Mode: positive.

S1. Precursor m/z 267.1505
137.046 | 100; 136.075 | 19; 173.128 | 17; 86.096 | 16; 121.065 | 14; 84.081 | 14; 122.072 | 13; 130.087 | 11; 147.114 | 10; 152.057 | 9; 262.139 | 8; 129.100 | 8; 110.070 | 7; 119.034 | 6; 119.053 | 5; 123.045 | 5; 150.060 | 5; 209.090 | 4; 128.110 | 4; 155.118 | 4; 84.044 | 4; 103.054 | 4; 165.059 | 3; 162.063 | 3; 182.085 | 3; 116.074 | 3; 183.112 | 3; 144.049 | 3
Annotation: Low-mass fragments fit 130.087 C6H12NO2+, 121.065 C8H9O+, 84.081 C5H10N+. RT = 27 s

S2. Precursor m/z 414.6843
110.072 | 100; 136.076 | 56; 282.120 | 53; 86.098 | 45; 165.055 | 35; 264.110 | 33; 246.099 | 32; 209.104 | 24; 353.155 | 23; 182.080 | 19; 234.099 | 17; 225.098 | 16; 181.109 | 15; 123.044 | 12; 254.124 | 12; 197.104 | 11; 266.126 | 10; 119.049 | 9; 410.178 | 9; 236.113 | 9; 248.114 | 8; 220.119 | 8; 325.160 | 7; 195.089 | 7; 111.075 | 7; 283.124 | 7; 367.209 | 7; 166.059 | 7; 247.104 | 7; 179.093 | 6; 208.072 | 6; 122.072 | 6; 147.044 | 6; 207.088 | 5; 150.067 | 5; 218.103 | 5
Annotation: Low-mass fragments fit 136.076 C8H10NO+, 110.072 C5H8N3+. Possible markers: 136.076 (tyrosine immonium), 110.072 (histidine immonium). RT = 142 s

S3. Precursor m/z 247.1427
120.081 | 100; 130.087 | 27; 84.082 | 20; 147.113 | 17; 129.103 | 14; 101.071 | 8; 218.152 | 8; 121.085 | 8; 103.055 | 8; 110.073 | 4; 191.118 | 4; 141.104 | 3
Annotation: Low-mass fragments fit 147.113 C6H15N2O2+, 130.087 C6H12NO2+, 129.103 C6H13N2O+, 120.081 C8H10N+, 103.055 C8H7+, 101.071 C4H9N2O+, 84.082 C5H10N+. Possible markers: 120.081 (phenylalanine immonium), 84.082 (lysine or pipecolate immonium). RT = 45 s

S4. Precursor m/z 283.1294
136.076 | 100 <C8H10NO+>; 165.055 | 54 <C9H9O3+>; 74.060 | 28 <C3H8NO+>; 123.045 | 21 <C7H7O2+>; 147.046 | 18; 182.081 | 18 <C9H12NO3+>; 119.050 | 14 <C8H7O+>; 91.053 | 10; 174.092 | 9 <C11H12NO+>; 192.104 | 8; 110.074 | 6; 84.080 | 6; 137.082 | 6; 237.124 | 6 <C12H17N2O3+>; 140.072 | 6 <C7H10NO2+>; 84.045 | 5 <C4H6NO+>; 70.066 | 4 <C4H8N+>; 167.057 | 4; 166.057 | 4; 113.072 | 4 <C5H9N2O+>; 121.078 | 4; 203.058 | 4; 120.081 | 4; 265.111 | 4
Annotation: Tentatively Thr-Tyr, CC(O)C(N)C(=O)NC(Cc1ccc(O)cc1)C(=O)O or a related isomer (C13H18N2O5, [M+H]+). RT = 32 s.
Candidates for C13H18N2O5 [M+H]+, with the chance of each: Thr-Tyr, CC(O)C(N)C(=O)NC(Cc1ccc(O)cc1)C(=O)O: 61% | CC(OC(=O)C(N)Cc1ccc(O)cc1)C(N)C(=O)O: 4% | CC(N)C(O)C(=O)NC(Cc1ccc(O)cc1)C(=O)O (in silico): 3% | not listed: 32%

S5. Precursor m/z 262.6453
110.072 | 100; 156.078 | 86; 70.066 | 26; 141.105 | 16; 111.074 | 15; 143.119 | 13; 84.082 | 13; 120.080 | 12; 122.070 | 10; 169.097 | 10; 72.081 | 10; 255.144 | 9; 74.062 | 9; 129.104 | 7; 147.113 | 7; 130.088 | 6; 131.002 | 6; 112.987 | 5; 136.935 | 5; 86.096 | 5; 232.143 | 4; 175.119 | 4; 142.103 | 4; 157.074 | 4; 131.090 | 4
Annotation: Unknown. RT = 33 s

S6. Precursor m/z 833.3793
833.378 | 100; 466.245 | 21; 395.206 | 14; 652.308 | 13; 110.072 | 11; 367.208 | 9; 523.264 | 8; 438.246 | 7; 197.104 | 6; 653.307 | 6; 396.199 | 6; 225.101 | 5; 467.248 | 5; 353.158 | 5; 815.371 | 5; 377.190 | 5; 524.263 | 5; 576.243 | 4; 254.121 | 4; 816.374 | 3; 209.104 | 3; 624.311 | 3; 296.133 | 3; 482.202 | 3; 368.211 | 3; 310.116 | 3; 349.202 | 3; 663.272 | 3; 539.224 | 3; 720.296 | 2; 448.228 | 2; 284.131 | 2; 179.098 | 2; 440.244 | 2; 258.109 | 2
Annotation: Losses from the precursor: H2O to 815.371. Low-mass fragments fit 110.072 C5H8N3+. Possible markers: 110.072 (histidine immonium). RT = 143 s

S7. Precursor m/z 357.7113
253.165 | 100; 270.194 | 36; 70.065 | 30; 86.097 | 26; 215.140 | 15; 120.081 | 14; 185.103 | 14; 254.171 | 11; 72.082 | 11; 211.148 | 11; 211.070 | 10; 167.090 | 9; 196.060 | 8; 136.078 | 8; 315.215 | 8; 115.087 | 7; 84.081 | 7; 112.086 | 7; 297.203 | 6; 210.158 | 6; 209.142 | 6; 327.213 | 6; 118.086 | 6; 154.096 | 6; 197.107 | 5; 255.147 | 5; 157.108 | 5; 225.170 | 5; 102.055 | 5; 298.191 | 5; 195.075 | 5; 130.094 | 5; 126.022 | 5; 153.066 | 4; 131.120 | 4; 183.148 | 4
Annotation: Low-mass fragments fit 157.108 C6H13N4O+, 120.081 C8H10N+, 118.086 C5H12NO2+, 115.087 C5H11N2O+, 102.055 C4H8NO2+, 86.097 C5H12N+, 84.081 C5H10N+, 70.065 C4H8N+. Possible markers: 86.097 (leucine or isoleucine immonium), 70.065 (proline immonium). RT = 170 s

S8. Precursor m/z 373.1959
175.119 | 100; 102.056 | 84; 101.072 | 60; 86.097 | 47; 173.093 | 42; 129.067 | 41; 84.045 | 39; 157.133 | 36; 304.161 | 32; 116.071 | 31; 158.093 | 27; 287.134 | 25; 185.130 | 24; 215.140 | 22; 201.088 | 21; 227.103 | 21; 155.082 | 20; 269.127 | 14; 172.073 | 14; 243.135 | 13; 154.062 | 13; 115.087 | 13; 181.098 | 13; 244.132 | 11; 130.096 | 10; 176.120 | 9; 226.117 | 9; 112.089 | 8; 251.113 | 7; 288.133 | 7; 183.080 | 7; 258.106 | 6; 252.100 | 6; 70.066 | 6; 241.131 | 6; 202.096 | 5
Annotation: Low-mass fragments fit 158.093 C6H12N3O2+, 155.082 C7H11N2O2+, 154.062 C6H8N3O2+, 116.071 C5H10NO2+, 115.087 C5H11N2O+, 102.056 C4H8NO2+, 101.072 C4H9N2O+, 86.097 C5H12N+. Possible markers: 86.097 (leucine or isoleucine immonium). RT = 122 s

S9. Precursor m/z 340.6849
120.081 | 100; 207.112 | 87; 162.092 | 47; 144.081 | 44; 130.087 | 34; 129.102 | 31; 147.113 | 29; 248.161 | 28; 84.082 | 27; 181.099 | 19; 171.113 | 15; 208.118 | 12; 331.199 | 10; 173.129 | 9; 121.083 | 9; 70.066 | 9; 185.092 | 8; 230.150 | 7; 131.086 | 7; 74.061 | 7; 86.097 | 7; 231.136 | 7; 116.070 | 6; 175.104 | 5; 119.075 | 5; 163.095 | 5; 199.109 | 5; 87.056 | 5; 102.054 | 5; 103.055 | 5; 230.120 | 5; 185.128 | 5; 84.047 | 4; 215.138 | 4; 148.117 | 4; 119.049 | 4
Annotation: Low-mass fragments fit 131.086 C10H11+, 130.087 C6H12NO2+, 129.102 C6H13N2O+, 120.081 C8H10N+, 70.066 C4H8N+. Possible markers: 120.081 (phenylalanine immonium). RT = 145 s

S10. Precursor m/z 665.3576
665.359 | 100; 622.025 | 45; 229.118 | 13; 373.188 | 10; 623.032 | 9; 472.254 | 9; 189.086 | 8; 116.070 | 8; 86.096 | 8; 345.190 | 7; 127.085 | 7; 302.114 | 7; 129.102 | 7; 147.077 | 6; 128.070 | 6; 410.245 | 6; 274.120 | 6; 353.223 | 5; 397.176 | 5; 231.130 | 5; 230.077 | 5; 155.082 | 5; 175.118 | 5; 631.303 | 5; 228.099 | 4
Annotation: Low-mass fragments fit 155.082 C7H11N2O2+, 116.070 C5H10NO2+, 86.096 C5H12N+. Possible markers: 86.096 (leucine or isoleucine immonium). RT = 168 s

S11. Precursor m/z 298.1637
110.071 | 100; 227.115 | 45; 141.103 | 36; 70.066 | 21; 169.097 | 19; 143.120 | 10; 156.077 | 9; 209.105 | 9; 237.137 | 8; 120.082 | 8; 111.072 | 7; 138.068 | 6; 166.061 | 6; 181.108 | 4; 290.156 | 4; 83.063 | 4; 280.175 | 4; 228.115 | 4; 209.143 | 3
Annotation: Low-mass fragments fit 141.103 C7H13N2O+, 110.071 C5H8N3+. Possible markers: 110.071 (histidine immonium). RT = 113 s

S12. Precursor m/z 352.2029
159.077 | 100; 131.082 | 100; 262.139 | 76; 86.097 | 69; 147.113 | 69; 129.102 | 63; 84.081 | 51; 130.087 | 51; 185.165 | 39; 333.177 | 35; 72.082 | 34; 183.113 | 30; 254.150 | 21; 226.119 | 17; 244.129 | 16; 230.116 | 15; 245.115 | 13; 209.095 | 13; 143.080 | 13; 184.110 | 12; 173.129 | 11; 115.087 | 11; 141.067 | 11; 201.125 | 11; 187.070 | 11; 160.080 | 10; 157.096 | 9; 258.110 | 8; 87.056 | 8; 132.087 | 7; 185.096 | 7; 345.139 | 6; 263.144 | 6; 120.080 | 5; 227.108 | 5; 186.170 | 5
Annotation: Low-mass fragments fit 173.129 C8H17N2O2+, 159.077 C6H11N2O3+, 147.113 C6H15N2O2+, 131.082 C5H11N2O2+, 130.087 C6H12NO2+, 115.087 C5H11N2O+, 87.056 C3H7N2O+, 86.097 C5H12N+, 84.081 C5H10N+. Possible markers: 86.097 (leucine or isoleucine immonium), 84.081 (lysine or pipecolate immonium). RT = 76 s

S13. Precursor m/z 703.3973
703.398 | 100 <C30H55N8O11+ (precursor)>; 491.246 | 18 <C19H35N6O9+>; 333.177 | 15 <C13H25N4O6+>; 262.140 | 12 <C10H20N3O5+>; 353.217 | 9; 213.160 | 9 <C11H21N2O2+>; 185.167 | 8; 404.216 | 7 <C16H30N5O7+>; 300.192 | 6 <C14H26N3O4+>; 334.181 | 6; 345.141 | 6; 230.115 | 6; 282.184 | 5; 644.013 | 5; 604.325 | 5 <C29H44N6O8+•>; 343.203 | 5 <C20H27N2O3+>; 159.076 | 5 <C6H11N2O3+>; 371.229 | 4; 258.108 | 4 <C8H14N6O4+•>; 492.250 | 3; 442.265 | 3 <C19H40NO10+>; 129.102 | 3 <C6H13N2O+>; 405.211 | 3 <C15H29N6O7+>; 147.115 | 3; 254.151 | 3 <C12H20N3O3+>; 685.385 | 3; 131.081 | 3; 329.181 | 3 <C13H29O9+>; 263.143 | 2; 325.223 | 2; 424.253 | 2 <C15H34N7O7+>; 557.289 | 2 <C19H41N8O11+>; 473.241 | 2 <C23H37O10+>; 283.187 | 2; 602.021 | 2; 187.072 | 2 <C7H11N2O4+>
Annotation: Likely formula C30H54N8O11 ([M+H]+, ion C30H55N8O11+). RT = 78 s.
Candidates for C30H54N8O11 [M+H]+, with the chance of each: CC(C)CC(NC(=O)C(N)C(C)C)C(=O)NC(CO)C(=O)NC(C)C(=O)NC(C)C(=O)NC(CC(=O)O)C(=O)NC(CCCCN)C(=O)O (in silico): 8% | CCC(C)C(NC(=O)C(N)C(C)C)C(=O)NC(CO)C(=O)NC(C)C(=O)NC(C)C(=O)NC(CC(=O)O)C(=O)NC(CCCCN)C(=O)O (in silico): 6% | not listed: 86%

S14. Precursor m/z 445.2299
215.139 | 100 <C10H19N2O3+>; 185.092 | 16 <C8H13N2O3+>; 70.066 | 16 <C4H8N+>; 216.143 | 15; 173.057 | 12 <C6H9N2O4+>; 239.069 | 8; 127.051 | 8 <C5H7N2O2+>; 330.172 | 6; 169.136 | 6; 145.060 | 6; 213.090 | 4; 211.069 | 3; 88.040 | 3
Annotation: Likely formula C19H32N4O8 ([M+H]+, ion C19H33N4O8+). RT = 115 s

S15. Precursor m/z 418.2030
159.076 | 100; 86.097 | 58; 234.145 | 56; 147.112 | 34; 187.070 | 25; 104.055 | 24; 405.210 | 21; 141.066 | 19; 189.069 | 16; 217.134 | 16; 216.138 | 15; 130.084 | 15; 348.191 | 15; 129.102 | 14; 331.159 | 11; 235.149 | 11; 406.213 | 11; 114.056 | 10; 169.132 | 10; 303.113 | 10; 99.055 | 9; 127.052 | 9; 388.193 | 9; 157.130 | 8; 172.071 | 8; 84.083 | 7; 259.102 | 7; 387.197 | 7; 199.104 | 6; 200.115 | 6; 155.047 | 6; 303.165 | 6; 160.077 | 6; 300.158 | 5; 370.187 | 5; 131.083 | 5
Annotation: Low-mass fragments fit 159.076 C6H11N2O3+, 141.066 C6H9N2O2+, 129.102 C6H13N2O+, 99.055 C4H7N2O+, 86.097 C5H12N+. Possible markers: 86.097 (leucine or isoleucine immonium). RT = 133 s

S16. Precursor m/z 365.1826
120.081 | 100 <C8H10N+>; 101.071 | 12 <C4H9N2O+>; 121.085 | 10; 237.126 | 8; 191.119 | 6 <C11H15N2O+>; 129.066 | 3; 84.080 | 3
Annotation: Likely formula C17H24N4O5 ([M+H]+, ion C17H25N4O5+). RT = 128 s.
Candidates for C17H24N4O5 [M+H]+, with the chance of each: CC(N)C(=O)NCC(=O)NC(Cc1ccccc1)C(=O)NC(C)C(=O)O (in silico): 10% | not listed: 90%

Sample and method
Source: Acinonyx jubatus
Acquired on: maXis
Preparation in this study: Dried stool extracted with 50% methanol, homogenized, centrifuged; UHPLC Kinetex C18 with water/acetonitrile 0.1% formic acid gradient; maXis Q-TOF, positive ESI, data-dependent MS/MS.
Material: feces
Health: healthy
Title: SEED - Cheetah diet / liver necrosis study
